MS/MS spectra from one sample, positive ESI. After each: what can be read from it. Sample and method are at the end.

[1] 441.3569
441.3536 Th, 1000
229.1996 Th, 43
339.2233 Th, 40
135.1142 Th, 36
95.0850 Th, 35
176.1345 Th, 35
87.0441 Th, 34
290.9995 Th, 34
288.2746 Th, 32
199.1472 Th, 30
Ion formula probably C26H49O5+. A better scan would help confirm this. It comes off at 8.0 min.

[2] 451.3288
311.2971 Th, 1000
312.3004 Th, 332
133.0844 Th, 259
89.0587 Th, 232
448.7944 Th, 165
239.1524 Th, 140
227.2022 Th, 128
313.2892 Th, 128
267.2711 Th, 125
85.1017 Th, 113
Low-mass fragments fit 89.0587 C4H9O2+, 85.1017 C6H13+. Possible markers: 89.0587 (polyethylene glycol unit). It comes off at 8.1 min.

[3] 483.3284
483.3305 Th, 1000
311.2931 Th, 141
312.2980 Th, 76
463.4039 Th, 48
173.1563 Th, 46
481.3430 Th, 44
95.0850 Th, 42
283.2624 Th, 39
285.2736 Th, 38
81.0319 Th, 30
Ion formula probably C25H48NaO7+. This ion alone may not settle the call. It comes off at 8.1 min.

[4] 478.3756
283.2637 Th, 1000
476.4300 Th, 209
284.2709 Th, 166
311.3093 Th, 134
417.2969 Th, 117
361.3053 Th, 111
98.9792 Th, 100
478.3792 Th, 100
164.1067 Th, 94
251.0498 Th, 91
Formula candidates: C25H52NO7+, score 0.11. It comes off at 8.1 min.

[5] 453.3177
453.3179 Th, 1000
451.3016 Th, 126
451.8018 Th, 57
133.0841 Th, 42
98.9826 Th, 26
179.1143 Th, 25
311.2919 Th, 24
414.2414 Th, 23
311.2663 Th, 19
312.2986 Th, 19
Ion formula probably C26H45O6+. A better scan would help confirm this. It comes off at 8.1 min.

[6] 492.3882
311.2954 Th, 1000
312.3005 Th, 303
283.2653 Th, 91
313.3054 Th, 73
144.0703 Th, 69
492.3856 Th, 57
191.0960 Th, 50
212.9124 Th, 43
[M+NH4]+ of C26H50O7; a weak lead is 2-[2-[2-(2-octadecanoyloxyethoxy)ethoxy]ethoxy]acetic acid, CCCCCCCCCCCCCCCCCC(=O)OCCOCCOCCOCC(=O)O or something close to it. Estimated probability 0.52. It comes off at 8.2 min.
Peaks: m/z 492.3856 C26H54NO7+ precursor; m/z 311.2954 C20H39O2+
Possible structures for C26H50O7 [M+NH4]+ (probability): 2-[2-[2-(2-octadecanoyloxyethoxy)ethoxy]ethoxy]acetic acid, CCCCCCCCCCCCCCCCCC(=O)OCCOCCOCCOCC(=O)O 52%; none of these 48%

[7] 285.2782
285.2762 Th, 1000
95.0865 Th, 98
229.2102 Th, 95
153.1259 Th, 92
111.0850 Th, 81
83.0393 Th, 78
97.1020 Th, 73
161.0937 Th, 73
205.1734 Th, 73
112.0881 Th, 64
The ion is C18H37O2+. A better scan would help confirm this. It comes off at 8.2 min.

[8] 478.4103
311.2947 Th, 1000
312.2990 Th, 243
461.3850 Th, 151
The ion is C26H56NO6+. Much of the strong signal is not assigned to this ion. It comes off at 8.3 min.

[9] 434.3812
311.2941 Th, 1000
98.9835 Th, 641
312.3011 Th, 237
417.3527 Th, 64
The ion is C24H52NO5+. Much of the strong signal is not assigned to this ion. It comes off at 8.3 min.

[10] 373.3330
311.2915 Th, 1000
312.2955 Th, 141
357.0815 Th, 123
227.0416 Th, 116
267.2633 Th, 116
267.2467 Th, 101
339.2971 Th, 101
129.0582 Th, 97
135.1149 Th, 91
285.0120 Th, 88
Ion formula probably C22H45O4+. It comes off at 8.3 min.

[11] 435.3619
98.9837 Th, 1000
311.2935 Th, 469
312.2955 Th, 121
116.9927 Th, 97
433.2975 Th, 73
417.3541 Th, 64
Ion formula probably C24H52O4P+. Estimated probability 0.61. It comes off at 8.3 min.
Peaks: m/z 98.9837 H4O4P+
Possible structures for C24H51O4P [M+H]+ (probability): didodecyl hydrogen phosphate, CCCCCCCCCCCCOP(=O)(O)OCCCCCCCCCCCC 49%; none of these 51%

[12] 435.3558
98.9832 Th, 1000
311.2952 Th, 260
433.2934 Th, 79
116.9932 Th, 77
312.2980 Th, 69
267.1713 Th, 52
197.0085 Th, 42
Ion formula probably C24H52O4P+. Estimated probability 0.67. It comes off at 8.3 min.
Peaks: m/z 267.1713 C12H28O4P+; m/z 98.9832 H4O4P+
Possible structures for C24H51O4P [M+H]+ (probability): didodecyl hydrogen phosphate, CCCCCCCCCCCCOP(=O)(O)OCCCCCCCCCCCC 21%; bis(2-butyloctyl) hydrogen phosphate, CCCCCCC(CCCC)COP(=O)(O)OCC(CCCC)CCCCCC 5%; Tris(2-ethylhexyl)phosphate, CCCCC(CC)COP(=O)(OCC(CC)CCCC)OCC(CC)CCCC 4%; none of these 70%

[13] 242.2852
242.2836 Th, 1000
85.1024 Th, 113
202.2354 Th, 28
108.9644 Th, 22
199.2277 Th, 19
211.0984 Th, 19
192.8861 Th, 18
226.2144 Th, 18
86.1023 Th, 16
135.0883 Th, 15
Ion formula probably C16H36N+. It comes off at 8.3 min.

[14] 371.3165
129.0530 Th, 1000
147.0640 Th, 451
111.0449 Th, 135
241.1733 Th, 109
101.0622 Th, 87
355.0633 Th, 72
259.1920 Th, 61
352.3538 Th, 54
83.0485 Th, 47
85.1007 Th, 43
The ion is C22H43O4+. A better scan would help confirm this. Much of the strong signal is not assigned to this ion. It comes off at 8.4 min.

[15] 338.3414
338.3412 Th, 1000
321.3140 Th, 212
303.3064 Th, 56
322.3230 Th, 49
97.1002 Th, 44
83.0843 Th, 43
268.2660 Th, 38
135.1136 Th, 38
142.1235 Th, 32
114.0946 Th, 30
The ion is C22H44NO+. A better scan would help confirm this. It comes off at 8.4 min.

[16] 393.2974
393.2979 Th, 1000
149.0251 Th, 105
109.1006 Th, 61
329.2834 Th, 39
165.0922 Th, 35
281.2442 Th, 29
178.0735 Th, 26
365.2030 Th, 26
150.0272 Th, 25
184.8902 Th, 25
Ion formula probably C24H41O4+. A better scan would help confirm this. It comes off at 8.5 min.

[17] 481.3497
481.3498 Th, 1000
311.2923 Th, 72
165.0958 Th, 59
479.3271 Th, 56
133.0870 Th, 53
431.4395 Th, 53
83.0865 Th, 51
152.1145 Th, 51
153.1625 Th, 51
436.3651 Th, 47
Ion formula probably C26H50NaO6+. This ion alone may not settle the call. It comes off at 8.5 min.

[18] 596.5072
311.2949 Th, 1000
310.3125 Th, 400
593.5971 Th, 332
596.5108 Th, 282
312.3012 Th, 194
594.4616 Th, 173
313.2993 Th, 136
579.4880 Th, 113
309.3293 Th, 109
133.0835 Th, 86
Ion formula probably C32H70NO8+. A better scan would help confirm this. It comes off at 8.5 min.

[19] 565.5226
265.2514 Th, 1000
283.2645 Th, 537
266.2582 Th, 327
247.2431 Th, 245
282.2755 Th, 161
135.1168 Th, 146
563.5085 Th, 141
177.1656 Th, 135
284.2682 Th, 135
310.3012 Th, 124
The ion is C36H69O4+. A better scan would help confirm this. It comes off at 8.6 min.

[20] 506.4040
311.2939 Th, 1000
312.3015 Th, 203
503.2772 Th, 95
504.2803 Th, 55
Ion formula probably C27H56NO7+. This ion alone may not settle the call. Estimated probability 0.72. It comes off at 8.6 min.
Peaks: m/z 311.2939 C20H39O2+

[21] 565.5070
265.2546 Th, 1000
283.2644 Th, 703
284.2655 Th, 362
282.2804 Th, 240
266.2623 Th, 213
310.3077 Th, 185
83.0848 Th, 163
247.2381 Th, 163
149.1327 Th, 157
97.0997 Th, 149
Low-mass fragments fit 149.1327 C11H17+, 83.0848 C6H11+. It comes off at 8.6 min.

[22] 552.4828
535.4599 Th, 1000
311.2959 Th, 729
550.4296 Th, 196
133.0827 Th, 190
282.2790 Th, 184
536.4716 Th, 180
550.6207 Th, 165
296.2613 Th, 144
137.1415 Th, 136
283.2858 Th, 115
The ion is C30H66NO7+. A better scan would help confirm this. It comes off at 8.6 min.

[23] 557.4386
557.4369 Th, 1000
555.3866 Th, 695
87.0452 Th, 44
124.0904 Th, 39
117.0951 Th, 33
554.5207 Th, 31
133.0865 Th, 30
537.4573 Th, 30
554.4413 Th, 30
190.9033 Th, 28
Ion formula probably C30H62NaO7+. This ion alone may not settle the call. It comes off at 8.6 min.

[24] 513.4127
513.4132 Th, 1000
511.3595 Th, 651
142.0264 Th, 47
Ion formula probably C28H58NaO6+. This ion alone may not settle the call. It comes off at 8.6 min.

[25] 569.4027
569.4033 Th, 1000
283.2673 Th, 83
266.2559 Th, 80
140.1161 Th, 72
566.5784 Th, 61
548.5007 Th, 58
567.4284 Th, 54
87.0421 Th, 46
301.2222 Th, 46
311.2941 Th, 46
Ion formula probably C30H58NaO8+. A better scan would help confirm this. It comes off at 8.6 min.

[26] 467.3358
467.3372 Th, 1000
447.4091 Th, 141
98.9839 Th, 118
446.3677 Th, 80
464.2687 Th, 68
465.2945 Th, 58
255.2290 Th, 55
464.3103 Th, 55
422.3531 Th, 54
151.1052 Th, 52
Ion formula probably C27H47O6+. It comes off at 8.6 min.

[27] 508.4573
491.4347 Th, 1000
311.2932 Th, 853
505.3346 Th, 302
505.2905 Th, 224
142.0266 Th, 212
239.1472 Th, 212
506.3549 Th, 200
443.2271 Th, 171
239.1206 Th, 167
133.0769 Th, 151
Ion formula probably C28H62NO6+. A better scan would help confirm this. Much of the strong signal is not assigned to this ion. It comes off at 8.6 min.

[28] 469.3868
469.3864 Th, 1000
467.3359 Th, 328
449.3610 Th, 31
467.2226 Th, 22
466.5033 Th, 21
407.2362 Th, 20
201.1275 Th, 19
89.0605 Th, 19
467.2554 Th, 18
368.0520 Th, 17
Ion formula probably C26H54NaO5+. This ion alone may not settle the call. It comes off at 8.6 min.

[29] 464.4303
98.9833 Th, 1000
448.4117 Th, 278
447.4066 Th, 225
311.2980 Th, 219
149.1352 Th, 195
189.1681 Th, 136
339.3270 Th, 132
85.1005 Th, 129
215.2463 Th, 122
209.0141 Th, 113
Ion formula probably C26H58NO5+. A better scan would help confirm this. Much of the strong signal is not assigned to this ion. It comes off at 8.6 min.

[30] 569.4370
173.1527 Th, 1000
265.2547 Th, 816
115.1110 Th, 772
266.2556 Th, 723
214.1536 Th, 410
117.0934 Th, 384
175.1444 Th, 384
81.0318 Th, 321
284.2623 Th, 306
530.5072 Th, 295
Unassigned. It comes off at 8.6 min.

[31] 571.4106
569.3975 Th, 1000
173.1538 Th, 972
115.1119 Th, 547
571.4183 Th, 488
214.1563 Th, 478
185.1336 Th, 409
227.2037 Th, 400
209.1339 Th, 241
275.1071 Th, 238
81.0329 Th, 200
Ion formula probably C34H55N2O5+. It comes off at 8.7 min.

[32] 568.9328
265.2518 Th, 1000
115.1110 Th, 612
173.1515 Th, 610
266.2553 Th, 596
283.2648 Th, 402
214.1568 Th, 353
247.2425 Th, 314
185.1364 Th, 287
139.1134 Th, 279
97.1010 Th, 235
Low-mass fragments fit 97.1010 C7H13+. It comes off at 8.7 min.

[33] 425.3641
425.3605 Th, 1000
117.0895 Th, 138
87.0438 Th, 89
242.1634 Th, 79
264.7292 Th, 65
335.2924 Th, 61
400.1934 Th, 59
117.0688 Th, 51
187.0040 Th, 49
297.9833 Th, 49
Ion formula probably C26H49O4+. A better scan would help confirm this. It comes off at 8.7 min.

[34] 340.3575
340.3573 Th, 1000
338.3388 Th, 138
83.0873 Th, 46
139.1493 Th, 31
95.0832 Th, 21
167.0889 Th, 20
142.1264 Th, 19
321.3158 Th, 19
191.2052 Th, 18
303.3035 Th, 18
Ion formula probably C22H46NO+. It comes off at 8.7 min.

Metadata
Source: Homo sapiens
Mass spectrometer: maXis
Study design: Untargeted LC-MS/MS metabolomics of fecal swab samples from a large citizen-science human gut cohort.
Material: feces
Extract: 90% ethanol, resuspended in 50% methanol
Data set: AmericanGut3K dataset
Accession: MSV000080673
